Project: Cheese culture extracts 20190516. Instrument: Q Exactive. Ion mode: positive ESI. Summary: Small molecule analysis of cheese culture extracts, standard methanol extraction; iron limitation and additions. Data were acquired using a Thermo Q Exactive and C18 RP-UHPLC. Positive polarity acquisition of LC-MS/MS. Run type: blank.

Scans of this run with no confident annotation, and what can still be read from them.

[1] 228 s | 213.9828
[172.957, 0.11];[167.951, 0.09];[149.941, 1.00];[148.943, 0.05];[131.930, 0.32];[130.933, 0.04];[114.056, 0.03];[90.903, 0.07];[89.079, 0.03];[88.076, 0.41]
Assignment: Reads as inorganic or metal-containing ion.

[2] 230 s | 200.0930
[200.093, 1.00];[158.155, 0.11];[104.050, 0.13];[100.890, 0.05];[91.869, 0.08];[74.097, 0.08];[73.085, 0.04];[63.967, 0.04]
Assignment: Tentative composition C10H10N5+. Another ion of the same compound would help confirm this.

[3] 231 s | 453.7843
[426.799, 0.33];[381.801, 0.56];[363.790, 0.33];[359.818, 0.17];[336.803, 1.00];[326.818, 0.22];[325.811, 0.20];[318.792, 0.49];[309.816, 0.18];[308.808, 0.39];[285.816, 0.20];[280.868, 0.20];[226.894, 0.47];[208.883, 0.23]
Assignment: Reads as inorganic or metal-containing ion.

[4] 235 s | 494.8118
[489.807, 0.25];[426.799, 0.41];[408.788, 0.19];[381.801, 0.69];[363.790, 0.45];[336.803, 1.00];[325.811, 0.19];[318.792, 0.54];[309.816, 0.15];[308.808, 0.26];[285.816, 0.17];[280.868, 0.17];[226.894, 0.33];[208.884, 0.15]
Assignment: Reads as inorganic or metal-containing ion.

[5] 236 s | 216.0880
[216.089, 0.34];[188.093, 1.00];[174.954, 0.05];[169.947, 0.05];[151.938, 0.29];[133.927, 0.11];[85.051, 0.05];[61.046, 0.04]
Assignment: Neutral losses: CO to 188.093. No formula scored well. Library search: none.

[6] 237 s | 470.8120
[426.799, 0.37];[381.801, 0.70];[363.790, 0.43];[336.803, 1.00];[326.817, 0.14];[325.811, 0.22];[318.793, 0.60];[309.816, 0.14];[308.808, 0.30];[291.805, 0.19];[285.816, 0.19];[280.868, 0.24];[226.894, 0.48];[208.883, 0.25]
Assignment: Reads as inorganic or metal-containing ion.

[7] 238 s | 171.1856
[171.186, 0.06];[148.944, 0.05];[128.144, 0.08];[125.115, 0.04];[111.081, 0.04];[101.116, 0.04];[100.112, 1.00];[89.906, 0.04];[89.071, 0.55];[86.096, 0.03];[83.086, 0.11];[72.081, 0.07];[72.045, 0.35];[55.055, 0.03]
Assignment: Ion C10H23N2+, likely [M+H]+ of C10H22N2; structure open.
Peak assignments: 72.081 C4H10N+ loss of C6H13N; 83.086 C6H11+ loss of C4H12N2; 100.112 C6H14N+ loss of C4H9N; 128.144 C8H18N+ loss of C2H5N; 171.186 C10H23N2+ (precursor)

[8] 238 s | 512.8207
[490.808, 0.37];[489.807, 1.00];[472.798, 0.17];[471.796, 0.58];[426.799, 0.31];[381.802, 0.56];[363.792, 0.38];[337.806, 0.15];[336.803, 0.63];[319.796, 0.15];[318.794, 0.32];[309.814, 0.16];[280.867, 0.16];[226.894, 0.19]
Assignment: Reads as inorganic or metal-containing ion.

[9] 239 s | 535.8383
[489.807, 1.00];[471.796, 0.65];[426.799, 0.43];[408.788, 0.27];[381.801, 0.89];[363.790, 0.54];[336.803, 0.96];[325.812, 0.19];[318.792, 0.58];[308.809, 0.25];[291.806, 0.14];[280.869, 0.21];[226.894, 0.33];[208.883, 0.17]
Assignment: Reads as inorganic or metal-containing ion.

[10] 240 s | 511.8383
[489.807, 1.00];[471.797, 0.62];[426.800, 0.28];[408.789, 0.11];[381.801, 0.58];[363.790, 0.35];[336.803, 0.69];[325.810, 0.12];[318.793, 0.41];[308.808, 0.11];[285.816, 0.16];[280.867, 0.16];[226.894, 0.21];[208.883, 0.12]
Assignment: Reads as inorganic or metal-containing ion.

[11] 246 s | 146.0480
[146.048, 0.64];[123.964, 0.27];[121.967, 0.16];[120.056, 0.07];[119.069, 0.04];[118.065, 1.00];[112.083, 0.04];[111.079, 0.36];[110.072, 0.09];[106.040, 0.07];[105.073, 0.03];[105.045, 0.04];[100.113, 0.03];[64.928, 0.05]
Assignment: No formula scored well. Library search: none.

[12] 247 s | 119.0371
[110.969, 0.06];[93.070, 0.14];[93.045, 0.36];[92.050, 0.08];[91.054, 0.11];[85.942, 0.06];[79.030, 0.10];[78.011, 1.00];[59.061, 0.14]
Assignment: Tentative composition C4H8ClN2+.
Peak assignments: 59.061 C2H7N2+ loss of C2HCl; 78.011 C2H5ClN+ loss of C2H3N

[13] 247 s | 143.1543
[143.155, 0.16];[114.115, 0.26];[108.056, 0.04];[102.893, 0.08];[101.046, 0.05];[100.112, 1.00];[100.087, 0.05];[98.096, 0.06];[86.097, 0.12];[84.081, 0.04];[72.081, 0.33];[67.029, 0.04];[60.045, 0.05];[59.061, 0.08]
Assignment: Ion C8H19N2+, likely [M+H]+ of C8H18N2; structure open.
Peak assignments: 59.061 C2H7N2+ loss of C6H12; 72.081 C4H10N+ loss of C4H9N; 84.081 C5H10N+ loss of C3H9N; 86.097 C5H12N+ loss of C3H7N; 98.096 C6H12N+ loss of C2H7N; 100.112 C6H14N+ loss of C2H5N; 143.155 C8H19N2+ (precursor)

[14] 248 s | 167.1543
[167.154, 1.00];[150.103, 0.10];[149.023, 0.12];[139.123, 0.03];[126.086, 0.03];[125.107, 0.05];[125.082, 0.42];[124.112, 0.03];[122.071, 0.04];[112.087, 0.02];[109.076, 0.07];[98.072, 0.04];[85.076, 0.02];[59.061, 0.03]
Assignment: Tentative composition C10H19N2+. The call may need more than this one scan.

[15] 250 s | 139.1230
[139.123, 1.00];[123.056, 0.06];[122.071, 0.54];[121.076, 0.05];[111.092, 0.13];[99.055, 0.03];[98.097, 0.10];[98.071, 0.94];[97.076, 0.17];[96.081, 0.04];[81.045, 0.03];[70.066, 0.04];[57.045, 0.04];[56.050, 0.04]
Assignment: Tentative composition C8H15N2+. The call may need more than this one scan.

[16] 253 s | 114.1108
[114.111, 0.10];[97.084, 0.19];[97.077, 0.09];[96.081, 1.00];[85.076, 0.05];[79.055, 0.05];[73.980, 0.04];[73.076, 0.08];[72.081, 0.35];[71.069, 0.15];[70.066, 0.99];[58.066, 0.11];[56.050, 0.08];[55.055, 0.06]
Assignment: No formula scored well. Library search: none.

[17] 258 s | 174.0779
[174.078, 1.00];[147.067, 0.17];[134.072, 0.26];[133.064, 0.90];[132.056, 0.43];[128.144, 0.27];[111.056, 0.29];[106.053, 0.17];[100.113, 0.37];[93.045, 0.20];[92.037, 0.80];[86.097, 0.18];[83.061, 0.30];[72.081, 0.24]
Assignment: Ion C8H8N5+, likely [M+H]+ of C8H7N5; structure open.
Peak assignments: 92.037 C5H4N2+•; 93.045 C5H5N2+ loss of C3H3N3; 106.053 C6H6N2+•; 132.056 C7H6N3+ loss of CH2N2; 133.064 C7H7N3+•; 134.072 C7H8N3+ loss of CN2; 147.067 C7H7N4+ loss of HCN; 174.078 C8H8N5+ (precursor)

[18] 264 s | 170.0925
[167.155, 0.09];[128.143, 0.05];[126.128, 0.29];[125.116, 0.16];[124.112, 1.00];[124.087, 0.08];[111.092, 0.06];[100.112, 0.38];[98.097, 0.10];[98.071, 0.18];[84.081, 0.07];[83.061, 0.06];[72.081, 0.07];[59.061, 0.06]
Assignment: Tentative composition C7H12N3O2+. Some main peaks are unassigned, so the spectrum may be mixed.

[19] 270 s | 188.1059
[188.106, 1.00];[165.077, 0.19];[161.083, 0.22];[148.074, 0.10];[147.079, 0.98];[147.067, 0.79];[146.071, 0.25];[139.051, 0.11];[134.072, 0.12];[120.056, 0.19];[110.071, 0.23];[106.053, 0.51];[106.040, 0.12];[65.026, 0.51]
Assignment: Low-mass fragments fit 146.071 C8H8N3+. No formula scored well. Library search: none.

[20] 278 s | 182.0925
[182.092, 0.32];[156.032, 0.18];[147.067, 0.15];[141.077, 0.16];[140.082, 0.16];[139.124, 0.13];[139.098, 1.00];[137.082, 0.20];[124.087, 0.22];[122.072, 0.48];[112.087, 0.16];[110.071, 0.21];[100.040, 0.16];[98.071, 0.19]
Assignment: Ion C8H12N3O2+, likely [M+H]+ of C8H11N3O2; structure open.
Peak assignments: 98.071 C4H8N3+ loss of C4H4O2; 100.040 C4H6NO2+ loss of C4H6N2; 110.071 C5H8N3+ loss of C3H4O2; 112.087 C5H10N3+ loss of C3H2O2; 122.072 C6H8N3+ loss of C2H4O2; 124.087 C6H10N3+ loss of C2H2O2; 140.082 C6H10N3O+ loss of C2H2O; 182.092 C8H12N3O2+ (precursor)

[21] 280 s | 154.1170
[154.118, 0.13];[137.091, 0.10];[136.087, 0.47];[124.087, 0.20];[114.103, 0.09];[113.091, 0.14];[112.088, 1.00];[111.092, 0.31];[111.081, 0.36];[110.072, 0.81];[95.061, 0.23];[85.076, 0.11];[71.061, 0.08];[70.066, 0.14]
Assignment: The ion is C7H13N4+. What was isolated is the M+1 isotope of that ion.

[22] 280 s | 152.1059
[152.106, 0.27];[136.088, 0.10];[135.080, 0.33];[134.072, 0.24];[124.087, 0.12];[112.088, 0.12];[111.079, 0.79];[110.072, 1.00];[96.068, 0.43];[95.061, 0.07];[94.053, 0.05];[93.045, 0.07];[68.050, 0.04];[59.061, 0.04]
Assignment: Neutral losses: NH3 to 135.080. Low-mass fragments fit 95.061 C5H7N2+, 93.045 C5H5N2+. No formula scored well. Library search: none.

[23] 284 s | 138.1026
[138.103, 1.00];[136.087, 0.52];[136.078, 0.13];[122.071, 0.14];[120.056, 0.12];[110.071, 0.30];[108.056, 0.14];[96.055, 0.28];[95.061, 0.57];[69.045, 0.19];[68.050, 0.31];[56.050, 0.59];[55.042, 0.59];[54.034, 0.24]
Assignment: Ion C7H12N3+, likely [M+H]+ of C7H11N3; structure open.
Peak assignments: 54.034 C3H4N+ loss of C4H8N2; 56.050 C3H6N+ loss of C4H6N2; 68.050 C4H6N+ loss of C3H6N2; 69.045 C3H5N2+ loss of C4H7N; 95.061 C5H7N2+ loss of C2H5N; 96.055 C4H6N3+ loss of C3H6; 108.056 C5H6N3+ loss of C2H6; 110.071 C5H8N3+ loss of C2H4; 122.071 C6H8N3+ loss of CH4; 138.103 C7H12N3+ (precursor)

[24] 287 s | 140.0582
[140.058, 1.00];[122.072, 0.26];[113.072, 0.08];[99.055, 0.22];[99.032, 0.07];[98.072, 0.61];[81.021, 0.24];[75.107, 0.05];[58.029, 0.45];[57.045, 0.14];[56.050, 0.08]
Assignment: Low-mass fragments fit 99.055 C4H7N2O+, 57.045 C2H5N2+. No formula scored well. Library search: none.

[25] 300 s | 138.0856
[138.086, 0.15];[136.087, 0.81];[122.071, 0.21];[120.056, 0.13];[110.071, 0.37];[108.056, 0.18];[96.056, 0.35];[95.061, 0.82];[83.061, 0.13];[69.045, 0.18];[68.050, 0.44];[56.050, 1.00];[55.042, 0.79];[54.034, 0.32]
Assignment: No formula scored well. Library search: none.

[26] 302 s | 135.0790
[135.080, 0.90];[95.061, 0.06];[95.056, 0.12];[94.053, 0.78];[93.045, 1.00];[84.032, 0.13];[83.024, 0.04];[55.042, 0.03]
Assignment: Low-mass fragments fit 95.061 C5H7N2+, 93.045 C5H5N2+. No formula scored well. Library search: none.

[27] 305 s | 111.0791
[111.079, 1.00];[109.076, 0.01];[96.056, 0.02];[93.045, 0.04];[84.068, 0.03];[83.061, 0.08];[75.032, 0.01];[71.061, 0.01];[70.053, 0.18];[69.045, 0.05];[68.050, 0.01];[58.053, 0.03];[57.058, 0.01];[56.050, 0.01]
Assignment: Neutral losses: HCN to 84.068. Low-mass fragments fit 96.056 C4H6N3+, 83.061 C4H7N2+, 71.061 C3H7N2+, 69.045 C3H5N2+, 68.050 C4H6N+, 56.050 C3H6N+. No formula scored well. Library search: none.

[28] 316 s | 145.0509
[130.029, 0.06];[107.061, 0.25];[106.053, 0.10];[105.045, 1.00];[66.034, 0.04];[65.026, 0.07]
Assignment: Ion C7H5N4+, likely [M+H]+ of C7H4N4; structure open.
Peak assignments: 105.045 C6H5N2+ loss of CN2

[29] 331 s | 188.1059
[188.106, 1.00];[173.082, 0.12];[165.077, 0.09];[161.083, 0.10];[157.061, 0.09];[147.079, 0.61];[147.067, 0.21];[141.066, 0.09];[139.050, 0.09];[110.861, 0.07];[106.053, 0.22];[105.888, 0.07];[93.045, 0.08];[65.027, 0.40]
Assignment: No formula scored well. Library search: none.
